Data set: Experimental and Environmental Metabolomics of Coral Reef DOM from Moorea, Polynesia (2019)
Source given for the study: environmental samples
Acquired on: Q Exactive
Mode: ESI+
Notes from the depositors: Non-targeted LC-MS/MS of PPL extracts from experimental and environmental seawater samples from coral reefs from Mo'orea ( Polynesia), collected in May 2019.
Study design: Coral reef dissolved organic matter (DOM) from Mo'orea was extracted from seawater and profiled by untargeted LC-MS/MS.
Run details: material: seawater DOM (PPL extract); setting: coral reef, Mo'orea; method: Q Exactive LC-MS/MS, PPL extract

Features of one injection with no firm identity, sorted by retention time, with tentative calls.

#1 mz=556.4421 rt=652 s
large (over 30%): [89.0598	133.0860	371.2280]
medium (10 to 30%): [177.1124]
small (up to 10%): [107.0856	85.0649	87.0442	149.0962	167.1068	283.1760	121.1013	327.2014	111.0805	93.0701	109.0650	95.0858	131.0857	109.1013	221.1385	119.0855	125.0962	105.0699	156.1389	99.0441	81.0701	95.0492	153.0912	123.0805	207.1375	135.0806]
Likely Octaethylene glycol monododecyl ether, CCCCCCCCCCCCOCCOCCOCCOCCOCCOCCOCCOCCO or a close isomer (C28H58O9, [M+NH4]+). Class: Organooxygen compounds. Estimated probability 0.72.
Assigned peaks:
- 85.0649 C5H9O+
- 87.0442 C4H7O2+
- 89.0598 C4H9O2+
- 107.0856 C8H11+
- 177.1124 C8H17O4+
- 371.2280 C16H35O9+
Possible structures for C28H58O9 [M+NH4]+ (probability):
- Octaethylene glycol monododecyl ether, CCCCCCCCCCCCOCCOCCOCCOCCOCCOCCOCCOCCO (72%)
- not listed (28%)

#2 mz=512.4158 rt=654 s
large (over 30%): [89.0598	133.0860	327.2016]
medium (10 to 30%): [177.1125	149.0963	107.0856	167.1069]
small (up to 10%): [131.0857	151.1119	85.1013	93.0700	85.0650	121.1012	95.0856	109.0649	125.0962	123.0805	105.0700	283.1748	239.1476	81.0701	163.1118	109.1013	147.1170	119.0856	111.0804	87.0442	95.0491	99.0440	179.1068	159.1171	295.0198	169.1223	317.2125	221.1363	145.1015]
Ion C26H58NO8+, likely [M+NH4]+ of C26H54O8; structure open. Class: Organooxygen compounds. Estimated probability 0.89.
Assigned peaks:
- 81.0701 C6H9+
- 85.0650 C5H9O+
- 85.1013 C6H13+
- 89.0598 C4H9O2+
- 93.0700 C7H9+
- 95.0856 C7H11+
- 105.0700 C8H9+
- 107.0856 C8H11+
- 109.0649 C7H9O+
- 109.1013 C8H13+
- 125.0962 C8H13O+
- 131.0857 C10H11+
- 147.1170 C11H15+
- 151.1119 C10H15O+
- 163.1118 C11H15O+
- 167.1069 C10H15O2+
- 177.1125 C8H17O4+
- 283.1748 C12H27O7+
- 327.2016 C14H31O8+
Possible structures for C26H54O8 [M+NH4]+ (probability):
- Dodecylheptaglycol, CCCCCCCCCCCCOCCOCCOCCOCCOCCOCCOCCO (30%)
- CCCCCCCCCCC(C)OCCOCCOCCOCCOCCOCCOCCO (in silico) (5%)
- not listed (65%)

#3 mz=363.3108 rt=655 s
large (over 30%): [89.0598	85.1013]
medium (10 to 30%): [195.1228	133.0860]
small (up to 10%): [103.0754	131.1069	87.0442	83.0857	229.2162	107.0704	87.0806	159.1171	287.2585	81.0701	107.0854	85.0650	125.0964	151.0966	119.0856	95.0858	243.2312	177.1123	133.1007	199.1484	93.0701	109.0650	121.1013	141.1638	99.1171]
Tentatively 3,6,9,12-Tetraoxatetracosan-1-ol, CCCCCCCCCCCCOCCOCCOCCOCCO or a related isomer (C20H42O5, [M+H]+). Class: Organooxygen compounds. Estimated probability 0.56.
Assigned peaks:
- 83.0857 C6H11+
- 85.1013 C6H13+
- 87.0442 C4H7O2+
- 87.0806 C5H11O+
- 103.0754 C5H11O2+
- 107.0704 C4H11O3+
- 131.1069 C7H15O2+
- 159.1171 C12H15+
- 195.1228 C8H19O5+
- 229.2162 C14H29O2+
Possible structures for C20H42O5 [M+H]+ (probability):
- 3,6,9,12-Tetraoxatetracosan-1-ol, CCCCCCCCCCCCOCCOCCOCCOCCO (29%)
- 2-[2-[2-[2-(3-methylundecoxy)ethoxy]ethoxy]ethoxy]ethanol, CCCCCCCCC(C)CCOCCOCCOCCOCCO (3%)
- not listed (68%)

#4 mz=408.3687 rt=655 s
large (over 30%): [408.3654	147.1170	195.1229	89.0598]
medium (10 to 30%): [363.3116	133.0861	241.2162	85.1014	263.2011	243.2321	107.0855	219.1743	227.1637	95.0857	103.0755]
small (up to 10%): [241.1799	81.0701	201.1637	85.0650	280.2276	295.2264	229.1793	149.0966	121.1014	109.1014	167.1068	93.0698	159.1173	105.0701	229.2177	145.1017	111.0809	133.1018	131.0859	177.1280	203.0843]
Precursor loses C2H7N to 363.3116. Small ions: 167.1068 C10H15O2+, 159.1173 C12H15+, 147.1170 C11H15+, 145.1017 C11H13+, 131.0859 C10H11+, 111.0809 C7H11O+, 109.1014 C8H13+, 107.0855 C8H11+, 105.0701 C8H9+, 103.0755 C5H11O2+, 95.0857 C7H11+, 93.0698 C7H9+, 89.0598 C4H9O2+, 85.1014 C6H13+, 85.0650 C5H9O+, 81.0701 C6H9+. Possible markers: 89.0598 (polyethylene glycol unit). Formula: undetermined. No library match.

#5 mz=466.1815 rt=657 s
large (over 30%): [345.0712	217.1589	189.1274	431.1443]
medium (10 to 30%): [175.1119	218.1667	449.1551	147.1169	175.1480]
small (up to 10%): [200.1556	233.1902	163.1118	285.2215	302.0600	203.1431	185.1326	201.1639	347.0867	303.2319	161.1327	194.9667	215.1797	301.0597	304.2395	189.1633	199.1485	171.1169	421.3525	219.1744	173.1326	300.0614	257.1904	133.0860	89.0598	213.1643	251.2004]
Precursor loses NH3 to 449.1551, H2O + NH3 to 431.1443. Small ions: 171.1169 C13H15+, 163.1118 C11H15O+, 161.1327 C12H17+, 147.1169 C11H15+. Formula: undetermined. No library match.

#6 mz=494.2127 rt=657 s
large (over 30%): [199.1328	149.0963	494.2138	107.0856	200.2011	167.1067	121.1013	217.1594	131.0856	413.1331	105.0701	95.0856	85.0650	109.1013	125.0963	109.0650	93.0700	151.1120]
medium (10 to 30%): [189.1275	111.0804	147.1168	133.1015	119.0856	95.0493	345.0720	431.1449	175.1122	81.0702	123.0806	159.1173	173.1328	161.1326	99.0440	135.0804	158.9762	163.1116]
Small ions: 173.1328 C13H17+, 167.1067 C10H15O2+, 163.1116 C11H15O+, 161.1326 C12H17+, 159.1173 C12H15+, 151.1120 C10H15O+, 147.1168 C11H15+, 131.0856 C10H11+, 125.0963 C8H13O+, 119.0856 C9H11+, 111.0804 C7H11O+, 109.1013 C8H13+, 109.0650 C7H9O+, 107.0856 C8H11+, 105.0701 C8H9+, 99.0440 C5H7O2+, 95.0856 C7H11+, 95.0493 C6H7O+, 93.0700 C7H9+, 85.0650 C5H9O+, 81.0702 C6H9+. Formula: undetermined. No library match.

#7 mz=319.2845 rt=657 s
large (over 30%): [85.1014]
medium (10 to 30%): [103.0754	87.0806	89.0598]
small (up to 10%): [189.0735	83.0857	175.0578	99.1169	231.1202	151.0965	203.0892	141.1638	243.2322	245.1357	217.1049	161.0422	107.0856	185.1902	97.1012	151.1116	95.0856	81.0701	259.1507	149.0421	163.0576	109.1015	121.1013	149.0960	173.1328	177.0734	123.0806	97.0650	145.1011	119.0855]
Tentatively Triethylene Glycol Monododecyl Ether, CCCCCCCCCCCCOCCOCCOCCO or a related isomer (C18H38O4, [M+H]+). Class: Organooxygen compounds. Estimated probability 0.56.
Assigned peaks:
- 83.0857 C6H11+
- 85.1014 C6H13+
- 87.0806 C5H11O+
- 99.1169 C7H15+
- 103.0754 C5H11O2+
- 107.0856 C8H11+
- 141.1638 C10H21+
- 151.0965 C6H15O4+
- 185.1902 C12H25O+
- 243.2322 C15H31O2+ (C3H8O2 lost)

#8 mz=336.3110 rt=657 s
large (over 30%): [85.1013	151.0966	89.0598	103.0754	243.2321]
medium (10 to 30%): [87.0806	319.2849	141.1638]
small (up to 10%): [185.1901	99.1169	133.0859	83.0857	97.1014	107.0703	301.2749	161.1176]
Tentatively Triethylene Glycol Monododecyl Ether, CCCCCCCCCCCCOCCOCCOCCO or a related isomer (C18H38O4, [M+NH4]+). Class: Organooxygen compounds. Estimated probability 0.69.
Assigned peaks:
- 83.0857 C6H11+
- 85.1013 C6H13+
- 87.0806 C5H11O+
- 99.1169 C7H15+
- 103.0754 C5H11O2+
- 141.1638 C10H21+
- 151.0966 C6H15O4+
- 243.2321 C15H31O2+ (C3H11NO2 lost)
- 319.2849 C18H39O4+ (NH3 lost)

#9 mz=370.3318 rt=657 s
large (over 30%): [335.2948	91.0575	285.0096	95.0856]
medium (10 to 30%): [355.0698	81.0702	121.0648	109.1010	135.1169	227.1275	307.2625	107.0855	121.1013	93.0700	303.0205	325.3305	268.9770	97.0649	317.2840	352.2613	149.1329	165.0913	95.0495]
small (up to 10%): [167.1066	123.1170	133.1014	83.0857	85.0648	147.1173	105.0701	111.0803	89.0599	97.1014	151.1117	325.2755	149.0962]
Ion C22H44NO3+, likely [M+NH4]+ of C22H40O3; structure open. Estimated probability 0.89.
Assigned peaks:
- 81.0702 C6H9+
- 83.0857 C6H11+
- 85.0648 C5H9O+
- 93.0700 C7H9+
- 95.0495 C6H7O+
- 95.0856 C7H11+
- 97.0649 C6H9O+
- 97.1014 C7H13+
- 105.0701 C8H9+
- 107.0855 C8H11+
- 109.1010 C8H13+
- 111.0803 C7H11O+
- 121.0648 C8H9O+
- 123.1170 C9H15+
- 135.1169 C10H15+
- 147.1173 C11H15+
- 149.1329 C11H17+
- 151.1117 C10H15O+
- 165.0913 C10H13O2+
- 167.1066 C10H15O2+
- 307.2625 C20H35O2+ (C2H9NO lost)
- 317.2840 C22H37O+ (2 H2O + NH3 lost)
- 335.2948 C22H39O2+ (H2O + NH3 lost)

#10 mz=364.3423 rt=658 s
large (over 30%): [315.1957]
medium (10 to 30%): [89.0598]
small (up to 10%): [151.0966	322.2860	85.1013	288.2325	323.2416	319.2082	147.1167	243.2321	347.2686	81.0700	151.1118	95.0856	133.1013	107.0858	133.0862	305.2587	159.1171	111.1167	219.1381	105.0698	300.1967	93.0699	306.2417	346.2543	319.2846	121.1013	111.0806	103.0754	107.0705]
Best ion formula, uncertain: C20H46NO4+. A better scan would help confirm this. Some main peaks are unassigned, so the spectrum may be mixed.

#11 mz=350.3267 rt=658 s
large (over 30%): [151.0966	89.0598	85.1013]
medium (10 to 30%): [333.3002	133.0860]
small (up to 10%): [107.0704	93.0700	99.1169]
Tentatively 2-[2-(2-tridecoxyethoxy)ethoxy]ethanol, CCCCCCCCCCCCCOCCOCCOCCO or a related isomer (C19H40O4, [M+NH4]+). Class: Organooxygen compounds. Estimated probability 0.57.
Assigned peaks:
- 85.1013 C6H13+
- 107.0704 C4H11O3+
- 151.0966 C6H15O4+
- 333.3002 C19H41O4+ (NH3 lost)
Possible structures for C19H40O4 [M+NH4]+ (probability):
- 2-[2-(2-tridecoxyethoxy)ethoxy]ethanol, CCCCCCCCCCCCCOCCOCCOCCO (57%)
- not listed (43%)

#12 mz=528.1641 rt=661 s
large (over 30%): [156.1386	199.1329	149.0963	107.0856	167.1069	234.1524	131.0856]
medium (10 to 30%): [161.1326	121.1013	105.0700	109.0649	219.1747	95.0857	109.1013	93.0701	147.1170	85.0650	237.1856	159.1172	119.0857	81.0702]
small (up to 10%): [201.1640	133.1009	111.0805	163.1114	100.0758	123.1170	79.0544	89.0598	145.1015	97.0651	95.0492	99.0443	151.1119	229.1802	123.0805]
Small ions: 167.1069 C10H15O2+, 163.1114 C11H15O+, 161.1326 C12H17+, 159.1172 C12H15+, 156.1386 C9H18NO+, 151.1119 C10H15O+, 147.1170 C11H15+, 145.1015 C11H13+, 131.0856 C10H11+, 123.1170 C9H15+, 119.0857 C9H11+, 111.0805 C7H11O+, 109.1013 C8H13+, 109.0649 C7H9O+, 107.0856 C8H11+, 105.0700 C8H9+, 100.0758 C5H10NO+, 99.0443 C5H7O2+, 97.0651 C6H9O+, 95.0857 C7H11+, 95.0492 C6H7O+, 93.0701 C7H9+, 89.0598 C4H9O2+, 85.0650 C5H9O+, 81.0702 C6H9+, 79.0544 C6H7+. Formula candidates: C34H26NO3S+, score 0.09. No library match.

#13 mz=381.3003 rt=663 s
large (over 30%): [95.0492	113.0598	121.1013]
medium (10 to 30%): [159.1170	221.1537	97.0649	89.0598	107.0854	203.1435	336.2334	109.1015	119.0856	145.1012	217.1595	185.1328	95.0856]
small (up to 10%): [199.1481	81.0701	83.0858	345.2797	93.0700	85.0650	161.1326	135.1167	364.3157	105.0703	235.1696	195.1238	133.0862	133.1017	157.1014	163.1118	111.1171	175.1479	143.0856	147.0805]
Best ion formula, uncertain: C23H41O4+. Estimated probability 0.88.
Assigned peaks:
- 81.0701 C6H9+
- 83.0858 C6H11+
- 85.0650 C5H9O+
- 93.0700 C7H9+
- 95.0492 C6H7O+
- 95.0856 C7H11+
- 97.0649 C6H9O+
- 105.0703 C8H9+
- 107.0854 C8H11+
- 109.1015 C8H13+
- 111.1171 C8H15+
- 113.0598 C6H9O2+
- 119.0856 C9H11+
- 135.1167 C10H15+
- 143.0856 C11H11+
- 145.1012 C11H13+
- 147.0805 C10H11O+
- 157.1014 C12H13+
- 159.1170 C12H15+
- 161.1326 C12H17+
- 163.1118 C11H15O+
- 175.1479 C13H19+
- 185.1328 C14H17+
- 199.1481 C15H19+
- 203.1435 C14H19O+
- 221.1537 C14H21O2+
- 235.1696 C15H23O2+
- 345.2797 C23H37O2+ (2 H2O lost)

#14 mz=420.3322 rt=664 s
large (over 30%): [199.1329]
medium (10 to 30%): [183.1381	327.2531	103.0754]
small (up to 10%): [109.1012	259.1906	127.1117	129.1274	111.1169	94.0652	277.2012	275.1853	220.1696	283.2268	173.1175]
Tentatively Bis(2-butoxyethyl) decanedioate, CCCCOCCOC(=O)CCCCCCCCC(=O)OCCOCCCC or a related isomer (C22H42O6, [M+NH4]+). Estimated probability 0.56.
Assigned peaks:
- 103.0754 C5H11O2+
- 109.1012 C8H13+
- 127.1117 C8H15O+
- 183.1381 C11H19O2+
- 199.1329 C11H19O3+
- 259.1906 C14H27O4+
- 327.2531 C19H35O4+ (C3H11NO2 lost)

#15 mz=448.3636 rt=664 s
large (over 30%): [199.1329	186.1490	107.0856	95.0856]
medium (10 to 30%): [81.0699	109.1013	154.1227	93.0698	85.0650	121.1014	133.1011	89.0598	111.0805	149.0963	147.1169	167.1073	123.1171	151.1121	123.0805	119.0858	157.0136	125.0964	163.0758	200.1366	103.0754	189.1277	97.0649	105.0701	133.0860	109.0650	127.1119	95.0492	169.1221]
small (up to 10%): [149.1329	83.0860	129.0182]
Ion formula C24H50NO6+; adduct and structure open. A better scan would help confirm this. Estimated probability 0.97.
Assigned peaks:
- 81.0699 C6H9+
- 83.0860 C6H11+
- 85.0650 C5H9O+
- 93.0698 C7H9+
- 95.0492 C6H7O+
- 95.0856 C7H11+
- 97.0649 C6H9O+
- 103.0754 C5H11O2+
- 105.0701 C8H9+
- 107.0856 C8H11+
- 109.0650 C7H9O+
- 109.1013 C8H13+
- 111.0805 C7H11O+
- 119.0858 C9H11+
- 123.1171 C9H15+
- 125.0964 C8H13O+
- 127.1119 C8H15O+
- 129.0182 C5H5O4+
- 147.1169 C11H15+
- 149.1329 C11H17+
- 151.1121 C10H15O+
- 154.1227 C9H16NO+
- 163.0758 C10H11O2+
- 167.1073 C10H15O2+
- 169.1221 C10H17O2+
- 186.1490 C10H20NO2+
- 189.1277 C13H17O+
- 199.1329 C11H19O3+

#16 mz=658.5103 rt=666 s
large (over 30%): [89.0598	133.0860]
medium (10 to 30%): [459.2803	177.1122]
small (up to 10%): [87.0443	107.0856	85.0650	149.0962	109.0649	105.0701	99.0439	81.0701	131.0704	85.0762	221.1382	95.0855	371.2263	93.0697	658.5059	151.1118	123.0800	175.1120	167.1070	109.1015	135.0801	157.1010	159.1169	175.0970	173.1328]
Ion C33H72NO11+, likely [M+NH4]+ of C33H68O11; structure open. Class: Organooxygen compounds. Estimated probability 0.75.
Assigned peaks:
- 85.0650 C5H9O+
- 87.0443 C4H7O2+
- 89.0598 C4H9O2+
- 107.0856 C8H11+
- 177.1122 C8H17O4+
- 459.2803 C20H43O11+
- 658.5059 precursor
Possible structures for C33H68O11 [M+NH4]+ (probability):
- C13-Alcohol-10-ethoxylate, CCCCCCCCCCCCCOCCOCCOCCOCCOCCOCCOCCOCCOCCOCCO (22%)
- CCCCCCCCCCCC(C)OCCOCCOCCOCCOCCOCCOCCOCCOCCOCCO (20%)
- CC(C)CCCCCCCCCCOCCOCCOCCOCCOCCOCCOCCOCCOCCOCCO (5%)
- not listed (53%)
